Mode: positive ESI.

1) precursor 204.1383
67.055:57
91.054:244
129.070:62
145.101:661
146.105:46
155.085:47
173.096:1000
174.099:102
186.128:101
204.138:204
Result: Likely Deschloroketamine, CNC1(c2ccccc2)CCCCC1=O (C13H17NO, [M+H]+). Class: Benzene and substituted derivatives. RT = 2.2 min.
Fragment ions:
- m/z 204.138 C13H18NO+ precursor
- m/z 186.128 C13H16N+ (H2O lost)
- m/z 173.096 C12H13O+ (CH5N lost)
- m/z 155.085 C12H11+ (CH7NO lost)
- m/z 145.101 C11H13+ (C2H5NO lost)
- m/z 129.070 C10H9+ (C3H9NO lost)
- m/z 91.054 C7H7+ (C6H11NO lost)
- m/z 67.055 C5H7+ (C8H11NO lost)
Candidates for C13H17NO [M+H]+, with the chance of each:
- Deschloroketamine, CNC1(c2ccccc2)CCCCC1=O: 0.76
- other: 0.24

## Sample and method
Instrument: Q Exactive
Run type: standard
Method: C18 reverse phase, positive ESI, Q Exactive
Data set: ONR Primary Bile acids
Keywords: GNPS, Metabolomics, Bile acids
